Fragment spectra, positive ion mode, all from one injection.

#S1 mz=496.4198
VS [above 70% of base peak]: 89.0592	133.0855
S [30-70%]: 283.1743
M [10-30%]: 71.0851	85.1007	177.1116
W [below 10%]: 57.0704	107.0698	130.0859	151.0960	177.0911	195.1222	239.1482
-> Likely formula C26H54O7 ([M+NH4]+, ion C26H58NO7+). Estimated probability 0.90. Retention 684 s.
Fragment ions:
  57.0704: C4H9+
  71.0851: C5H11+
  85.1007: C6H13+
  107.0698: C4H11O3+
  151.0960: C6H15O4+
  177.0911: C11H13O2+
  195.1222: C8H19O5+
  239.1482: C10H23O6+
  283.1743: C12H27O7+
Chance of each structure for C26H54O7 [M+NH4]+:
  3,6,9,12,15,18-Hexaoxadotriacontan-1-ol, CCCCCCCCCCCCCCOCCOCCOCCOCCOCCOCCO 0.30
  CCCCCCCCCCCCC(C)OCCOCCOCCOCCOCCOCCO (in silico) 0.07
  none of these 0.63

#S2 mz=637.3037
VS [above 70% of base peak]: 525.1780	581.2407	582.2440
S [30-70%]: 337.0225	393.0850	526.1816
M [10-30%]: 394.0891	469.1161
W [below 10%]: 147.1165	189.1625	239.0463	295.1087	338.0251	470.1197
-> Tentative composition C33H51O8P2+. Estimated probability 0.58. Retention 630 s.
Fragment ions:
  147.1165: C11H15+
  189.1625: C14H21+
  239.0463: C11H12O4P+
  295.1087: C15H20O4P+
  337.0225: C11H15O8P2+
  393.0850: C15H23O8P2+
  469.1161: C21H27O8P2+ loss of C12H24
  525.1780: C25H35O8P2+ loss of C8H16
  581.2407: C29H43O8P2+ loss of C4H8
Chance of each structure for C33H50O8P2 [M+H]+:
  CC(C)(C)c1ccc(OP2(=O)OCC3(CO2)COP(=O)(Oc2ccc(C(C)(C)C)cc2C(C)(C)C)OC3)c(C(C)(C)C)c1 0.47
  none of these 0.53

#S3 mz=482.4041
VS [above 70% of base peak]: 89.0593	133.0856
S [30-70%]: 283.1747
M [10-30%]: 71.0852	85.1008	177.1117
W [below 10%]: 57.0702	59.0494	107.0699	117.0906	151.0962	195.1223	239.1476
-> Likely formula C25H52O7 ([M+NH4]+, ion C25H56NO7+). Class: Organooxygen compounds. Estimated probability 0.87. Retention 622 s.
Fragment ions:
  57.0702: C4H9+
  59.0494: C3H7O+
  71.0852: C5H11+
  85.1008: C6H13+
  107.0699: C4H11O3+
  117.0906: C6H13O2+
  151.0962: C6H15O4+
  195.1223: C8H19O5+
  239.1476: C10H23O6+
  283.1747: C12H27O7+ loss of C13H29N
Chance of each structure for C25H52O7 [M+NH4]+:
  CCCCCCCCCCCCCOCCOCCOCCOCCOCCOCCO 0.27
  CCCCCCCCCCCC(C)OCCOCCOCCOCCOCCOCCO (in silico) 0.08
  none of these 0.65

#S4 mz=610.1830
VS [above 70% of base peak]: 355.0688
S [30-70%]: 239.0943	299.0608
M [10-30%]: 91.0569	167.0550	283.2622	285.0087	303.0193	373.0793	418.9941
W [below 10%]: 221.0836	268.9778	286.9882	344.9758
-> Reads as siloxane background ion. Estimated probability 0.95. Retention 819 s.

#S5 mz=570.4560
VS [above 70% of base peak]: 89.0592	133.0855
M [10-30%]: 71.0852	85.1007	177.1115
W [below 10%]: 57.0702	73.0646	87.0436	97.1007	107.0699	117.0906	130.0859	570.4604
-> Tentatively CCCCCCCCCCCCCOCCOCCOCCOCCOCCOCCOCCOCCO or a related isomer (C29H60O9, [M+NH4]+). Class: Organooxygen compounds. Estimated probability 0.52. Retention 625 s.
Fragment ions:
  57.0702: C4H9+
  71.0852: C5H11+
  73.0646: C4H9O+
  85.1007: C6H13+
  87.0436: C4H7O2+
  89.0592: C4H9O2+
  97.1007: C7H13+
  107.0699: C4H11O3+
  117.0906: C6H13O2+
  133.0855: C6H13O3+
  177.1115: C8H17O4+
  570.4604: C29H64NO9+ (precursor)
Chance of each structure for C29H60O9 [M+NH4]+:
  CCCCCCCCCCCCCOCCOCCOCCOCCOCCOCCOCCOCCO 0.23
  CC(C)CCCCCCCCCCOCCOCCOCCOCCOCCOCCOCCOCCO 0.10
  none of these 0.67

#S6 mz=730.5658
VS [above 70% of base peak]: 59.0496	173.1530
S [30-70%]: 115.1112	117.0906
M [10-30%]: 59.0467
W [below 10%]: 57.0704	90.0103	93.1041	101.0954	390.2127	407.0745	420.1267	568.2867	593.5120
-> Likely formula C37H76O12 ([M+NH4]+, ion C37H80NO12+). Class: Organooxygen compounds. Estimated probability 0.82. Retention 628 s.
Fragment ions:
  57.0704: C4H9+
  59.0496: C3H7O+
  101.0954: C6H13O+
  115.1112: C7H15O+
  117.0906: C6H13O2+
  173.1530: C10H21O2+
Chance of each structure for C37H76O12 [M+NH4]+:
  CCCCOCC(C)OCC(C)OCC(C)OCC(C)OCC(C)OCC(C)OCC(C)OCC(C)OCC(C)OCC(C)OCC(C)O 0.34
  CCCCOC(C)COC(C)COC(C)COC(C)COC(C)COC(C)COC(C)COC(C)COC(C)COC(C)COC(C)CO 0.23
  CCCCOCCCOCCCOCCCOCCCOCCCOCCCOCCCOCCCOCCCOCCCOCCCO 0.04
  none of these 0.39

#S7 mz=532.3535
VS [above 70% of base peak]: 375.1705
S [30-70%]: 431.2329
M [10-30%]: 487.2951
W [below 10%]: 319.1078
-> Precursor loses C2H7N to 487.2951. Tentative formulas, best first: C31H51NO4P+ 0.28. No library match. Retention 722 s.

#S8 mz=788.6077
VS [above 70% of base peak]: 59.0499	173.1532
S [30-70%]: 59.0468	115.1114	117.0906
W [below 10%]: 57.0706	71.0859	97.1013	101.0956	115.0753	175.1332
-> Likely formula C40H82O13 ([M+NH4]+, ion C40H86NO13+). Class: Organooxygen compounds. Estimated probability 0.80. Retention 641 s.
Fragment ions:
  57.0706: C4H9+
  59.0499: C3H7O+
  71.0859: C5H11+
  97.1013: C7H13+
  101.0956: C6H13O+
  115.0753: C6H11O2+
  115.1114: C7H15O+
  117.0906: C6H13O2+
  173.1532: C10H21O2+
  175.1332: C9H19O3+
Chance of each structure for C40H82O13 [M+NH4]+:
  CCCCOCC(C)OCC(C)OCC(C)OCC(C)OCC(C)OCC(C)OCC(C)OCC(C)OCC(C)OCC(C)OCC(C)OCC(C)O 0.34
  CCCCOC(C)COC(C)COC(C)COC(C)COC(C)COC(C)COC(C)COC(C)COC(C)COC(C)COC(C)COC(C)CO 0.30
  none of these 0.36

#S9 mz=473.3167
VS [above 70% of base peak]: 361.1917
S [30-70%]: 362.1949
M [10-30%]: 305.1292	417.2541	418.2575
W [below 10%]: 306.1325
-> Likely formula C29H45O3P ([M+H]+, ion C29H46O3P+). Class: Benzene and substituted derivatives. Estimated probability 0.75. Retention 675 s.
Fragment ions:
  305.1292: C17H22O3P+ loss of C12H24
  361.1917: C21H30O3P+ loss of C8H16
  417.2541: C25H38O3P+ loss of C4H8
Chance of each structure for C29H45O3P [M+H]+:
  bis(2,4-ditert-butylphenyl) methyl phosphite, COP(Oc1ccc(C(C)(C)C)cc1C(C)(C)C)Oc1ccc(C(C)(C)C)cc1C(C)(C)C 0.30
  CC(C)(C)c1ccc(OP(C)(=O)Oc2ccc(C(C)(C)C)cc2C(C)(C)C)c(C(C)(C)C)c1 0.16
  none of these 0.54

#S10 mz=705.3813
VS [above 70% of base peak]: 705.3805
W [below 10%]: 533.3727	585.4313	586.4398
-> Tentative composition C36H58NaO12+. This scan alone may not settle the call. Retention 704 s.

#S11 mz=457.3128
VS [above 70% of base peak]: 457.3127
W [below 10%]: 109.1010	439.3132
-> The ion is C23H46NaO7+. Another ion of the same compound would help confirm this. Retention 633 s.

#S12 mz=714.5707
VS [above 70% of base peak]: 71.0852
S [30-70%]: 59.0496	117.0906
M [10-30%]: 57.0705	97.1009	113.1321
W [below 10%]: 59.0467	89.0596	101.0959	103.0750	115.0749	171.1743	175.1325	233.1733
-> Tentative composition C37H80NO11+. Estimated probability 0.68. Retention 665 s.
Fragment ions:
  57.0705: C4H9+
  59.0496: C3H7O+
  71.0852: C5H11+
  97.1009: C7H13+
  101.0959: C6H13O+
  103.0750: C5H11O2+
  113.1321: C8H17+
  115.0749: C6H11O2+
  117.0906: C6H13O2+
  171.1743: C11H23O+
  175.1325: C9H19O3+
  233.1733: C12H25O4+

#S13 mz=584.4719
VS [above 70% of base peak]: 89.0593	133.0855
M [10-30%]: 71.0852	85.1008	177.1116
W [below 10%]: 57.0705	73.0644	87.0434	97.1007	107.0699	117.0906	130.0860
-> Tentatively CCCCCCCCCCCCCCOCCOCCOCCOCCOCCOCCOCCOCCO or a related isomer (C30H62O9, [M+NH4]+). Class: Organooxygen compounds. Estimated probability 0.56. Retention 640 s.
Fragment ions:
  57.0705: C4H9+
  71.0852: C5H11+
  73.0644: C4H9O+
  85.1008: C6H13+
  87.0434: C4H7O2+
  89.0593: C4H9O2+
  97.1007: C7H13+
  107.0699: C4H11O3+
  117.0906: C6H13O2+
  133.0855: C6H13O3+
  177.1116: C8H17O4+
Chance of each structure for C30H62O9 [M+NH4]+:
  CCCCCCCCCCCCCCOCCOCCOCCOCCOCCOCCOCCOCCO 0.56
  none of these 0.44

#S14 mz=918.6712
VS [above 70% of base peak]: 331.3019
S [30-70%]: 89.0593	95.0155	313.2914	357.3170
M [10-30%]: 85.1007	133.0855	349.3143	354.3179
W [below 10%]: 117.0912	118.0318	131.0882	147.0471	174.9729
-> Tentative composition C46H96NO16+. The call may need more than this one scan. Retention 670 s.

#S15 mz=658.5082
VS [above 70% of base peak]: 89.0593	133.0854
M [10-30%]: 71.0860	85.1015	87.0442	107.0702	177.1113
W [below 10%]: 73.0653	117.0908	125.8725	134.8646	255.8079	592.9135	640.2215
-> Likely formula C33H68O11 ([M+NH4]+, ion C33H72NO11+). Class: Organooxygen compounds. Estimated probability 0.74. Retention 675 s.
Fragment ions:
  71.0860: C5H11+
  73.0653: C4H9O+
  85.1015: C6H13+
  87.0442: C4H7O2+
  89.0593: C4H9O2+
  107.0702: C4H11O3+
  117.0908: C6H13O2+
  133.0854: C6H13O3+
  177.1113: C8H17O4+
Chance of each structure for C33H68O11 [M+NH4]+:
  C13-Alcohol-10-ethoxylate, CCCCCCCCCCCCCOCCOCCOCCOCCOCCOCCOCCOCCOCCOCCO 0.11
  CCCCCCCCCCCC(C)OCCOCCOCCOCCOCCOCCOCCOCCOCCOCCO 0.11
  CC(C)CCCCCCCCCCOCCOCCOCCOCCOCCOCCOCCOCCOCCOCCO 0.05
  none of these 0.73

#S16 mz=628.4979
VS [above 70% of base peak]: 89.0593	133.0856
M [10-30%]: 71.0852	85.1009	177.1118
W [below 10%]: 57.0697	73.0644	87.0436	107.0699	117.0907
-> Likely formula C32H66O10 ([M+NH4]+, ion C32H70NO10+). Estimated probability 0.97. Retention 639 s.
Fragment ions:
  57.0697: C4H9+
  71.0852: C5H11+
  73.0644: C4H9O+
  85.1009: C6H13+
  87.0436: C4H7O2+
  89.0593: C4H9O2+
  107.0699: C4H11O3+
  117.0907: C6H13O2+
  133.0856: C6H13O3+
  177.1118: C8H17O4+
Chance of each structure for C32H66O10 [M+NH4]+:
  CCCCCCCCCCCCCCOCCOCCOCCOCCOCCOCCOCCOCCOCCO 0.30
  none of these 0.70

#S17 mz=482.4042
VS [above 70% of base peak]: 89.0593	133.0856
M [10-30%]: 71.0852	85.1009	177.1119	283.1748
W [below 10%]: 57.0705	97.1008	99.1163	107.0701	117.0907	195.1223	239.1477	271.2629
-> Likely formula C25H52O7 ([M+NH4]+, ion C25H56NO7+). Class: Organooxygen compounds. Estimated probability 0.88. Retention 661 s.
Fragment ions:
  57.0705: C4H9+
  71.0852: C5H11+
  85.1009: C6H13+
  97.1008: C7H13+
  99.1163: C7H15+
  107.0701: C4H11O3+
  117.0907: C6H13O2+
  195.1223: C8H19O5+
  239.1477: C10H23O6+
  283.1748: C12H27O7+ loss of C13H29N
Chance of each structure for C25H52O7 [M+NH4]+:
  CCCCCCCCCCCCCOCCOCCOCCOCCOCCOCCO 0.27
  CCCCCCCCCCCC(C)OCCOCCOCCOCCOCCOCCO (in silico) 0.08
  none of these 0.65

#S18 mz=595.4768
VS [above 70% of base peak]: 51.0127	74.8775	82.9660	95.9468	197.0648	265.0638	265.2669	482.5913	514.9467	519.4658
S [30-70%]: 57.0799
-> Tentative composition C32H67O9+. This scan alone may not settle the call. Retention 658 s.

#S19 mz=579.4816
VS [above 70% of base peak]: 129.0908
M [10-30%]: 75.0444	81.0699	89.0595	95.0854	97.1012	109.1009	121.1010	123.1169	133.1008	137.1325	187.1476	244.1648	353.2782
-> Tentative formulas, best first: C32H67O8+ 0.57. If right, neutral C32H66O8, [M+H]+. Under C32H67O8+: fragments: 187.1476 C14H19+, 137.1325 C10H17+, 133.1008 C10H13+, 129.0908 C7H13O2+, 123.1169 C9H15+, 121.1010 C9H13+, 109.1009 C8H13+, 97.1012 C7H13+, 95.0854 C7H11+, 81.0699 C6H9+, 75.0444 C3H7O2+. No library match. Retention 652 s.

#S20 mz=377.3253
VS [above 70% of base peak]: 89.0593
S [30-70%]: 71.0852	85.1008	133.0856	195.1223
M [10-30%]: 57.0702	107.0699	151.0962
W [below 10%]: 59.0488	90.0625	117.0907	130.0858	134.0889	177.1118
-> Tentatively 2-[2-[2-(2-tridecoxyethoxy)ethoxy]ethoxy]ethanol, CCCCCCCCCCCCCOCCOCCOCCOCCO or a related isomer (C21H44O5, [M+H]+). Class: Organooxygen compounds. Estimated probability 0.57. Retention 627 s.
Fragment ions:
  57.0702: C4H9+
  59.0488: C3H7O+
  71.0852: C5H11+
  85.1008: C6H13+
  107.0699: C4H11O3+
  117.0907: C6H13O2+
  151.0962: C6H15O4+
  195.1223: C8H19O5+ loss of C13H26
Chance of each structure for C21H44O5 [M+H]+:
  2-[2-[2-(2-tridecoxyethoxy)ethoxy]ethoxy]ethanol, CCCCCCCCCCCCCOCCOCCOCCOCCO 0.57
  none of these 0.43

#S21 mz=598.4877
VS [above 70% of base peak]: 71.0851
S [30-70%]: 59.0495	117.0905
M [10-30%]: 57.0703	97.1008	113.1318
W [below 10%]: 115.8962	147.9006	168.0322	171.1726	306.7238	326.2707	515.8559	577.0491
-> Likely formula C31H64O9 ([M+NH4]+, ion C31H68NO9+). Class: Organooxygen compounds. Estimated probability 0.87. Retention 644 s.
Fragment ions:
  57.0703: C4H9+
  59.0495: C3H7O+
  71.0851: C5H11+
  97.1008: C7H13+
  113.1318: C8H17+
  117.0905: C6H13O2+

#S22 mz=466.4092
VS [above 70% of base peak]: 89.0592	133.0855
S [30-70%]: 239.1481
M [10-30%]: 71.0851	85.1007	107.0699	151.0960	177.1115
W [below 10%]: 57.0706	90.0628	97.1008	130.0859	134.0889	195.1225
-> Tentatively CCCCCCCCCCCCCCCOCCOCCOCCOCCOCCO or a related isomer (C25H52O6, [M+NH4]+). Class: Organooxygen compounds. Estimated probability 0.52. Retention 657 s.
Fragment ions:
  57.0706: C4H9+
  71.0851: C5H11+
  85.1007: C6H13+
  97.1008: C7H13+
  107.0699: C4H11O3+
  151.0960: C6H15O4+
  195.1225: C8H19O5+
  239.1481: C10H23O6+
Chance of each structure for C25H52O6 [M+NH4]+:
  CCCCCCCCCCCCCCCOCCOCCOCCOCCOCCO 0.52
  none of these 0.48

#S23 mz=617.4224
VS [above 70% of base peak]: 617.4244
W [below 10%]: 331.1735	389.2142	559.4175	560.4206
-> Tentative composition C31H62NaO10+. Estimated probability 0.56. Retention 638 s.
Fragment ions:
  331.1735: C16H27O7+
  389.2142: C17H34NaO8+
  617.4244: C31H62NaO10+ (precursor)

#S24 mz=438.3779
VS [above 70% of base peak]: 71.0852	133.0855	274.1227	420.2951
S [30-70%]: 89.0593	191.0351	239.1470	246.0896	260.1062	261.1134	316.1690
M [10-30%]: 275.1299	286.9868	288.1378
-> Tentative composition C23H52NO6+. This scan alone may not settle the call. Retention 622 s.

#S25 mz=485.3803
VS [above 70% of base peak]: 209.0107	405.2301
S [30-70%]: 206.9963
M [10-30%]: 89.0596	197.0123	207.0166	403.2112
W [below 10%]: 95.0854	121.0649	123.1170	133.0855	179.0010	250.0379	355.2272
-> Low-mass fragments fit 133.0855 C6H13O3+, 95.0854 C7H11+, 89.0596 C4H9O2+. No confident formula. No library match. Retention 671 s.

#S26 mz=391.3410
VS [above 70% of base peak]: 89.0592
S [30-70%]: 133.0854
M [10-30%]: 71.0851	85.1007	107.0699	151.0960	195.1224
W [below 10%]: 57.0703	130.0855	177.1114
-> Tentatively 2-[2-[2-(2-tetradecoxyethoxy)ethoxy]ethoxy]ethanol, CCCCCCCCCCCCCCOCCOCCOCCOCCO or a related isomer (C22H46O5, [M+H]+). Class: Organooxygen compounds. Estimated probability 0.64. Retention 643 s.
Fragment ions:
  57.0703: C4H9+
  71.0851: C5H11+
  85.1007: C6H13+
  107.0699: C4H11O3+
  151.0960: C6H15O4+
  195.1224: C8H19O5+ loss of C14H28
Chance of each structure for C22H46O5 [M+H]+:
  2-[2-[2-(2-tetradecoxyethoxy)ethoxy]ethoxy]ethanol, CCCCCCCCCCCCCCOCCOCCOCCOCCO 0.64
  none of these 0.36

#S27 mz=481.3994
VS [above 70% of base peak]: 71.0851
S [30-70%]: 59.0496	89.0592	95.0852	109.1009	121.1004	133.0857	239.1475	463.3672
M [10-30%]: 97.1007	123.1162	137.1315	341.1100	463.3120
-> Low-mass fragments fit 137.1315 C10H17+, 133.0857 C6H13O3+, 123.1162 C9H15+, 121.1004 C9H13+, 109.1009 C8H13+, 97.1007 C7H13+, 95.0852 C7H11+, 89.0592 C4H9O2+, 71.0851 C5H11+. Possible markers: 133.0857 (polyethylene glycol unit), 89.0592 (polyethylene glycol unit). No confident formula. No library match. Retention 637 s.

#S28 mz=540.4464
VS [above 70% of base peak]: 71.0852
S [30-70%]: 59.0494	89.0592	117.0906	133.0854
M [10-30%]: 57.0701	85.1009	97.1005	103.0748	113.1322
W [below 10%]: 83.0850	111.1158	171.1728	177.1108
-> Tentatively CCCCCCCCCCCCOCC(C)OCC(C)OCCOCCOCCOCCOCCO or a related isomer (C28H58O8, [M+NH4]+). Class: Organooxygen compounds. Estimated probability 0.51. Retention 634 s.
Fragment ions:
  57.0701: C4H9+
  59.0494: C3H7O+
  71.0852: C5H11+
  83.0850: C6H11+
  85.1009: C6H13+
  97.1005: C7H13+
  103.0748: C5H11O2+
  111.1158: C8H15+
  113.1322: C8H17+
  117.0906: C6H13O2+
  171.1728: C11H23O+

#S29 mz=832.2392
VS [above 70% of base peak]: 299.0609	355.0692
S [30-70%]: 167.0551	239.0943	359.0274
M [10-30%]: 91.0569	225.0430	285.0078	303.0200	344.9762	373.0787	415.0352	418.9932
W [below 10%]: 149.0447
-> Reads as siloxane background ion. Estimated probability 0.95. Retention 812 s.

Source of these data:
Source given for the study: environmental samples
Mass spectrometer: LTQ Orbitrap Elite
Latitude and longitude as deposited: 32.58 N, 117.13 W
Method: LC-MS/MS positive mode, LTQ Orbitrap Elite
Setting: coastal air
Site: Imperial Beach
Material: aerosol
Dataset: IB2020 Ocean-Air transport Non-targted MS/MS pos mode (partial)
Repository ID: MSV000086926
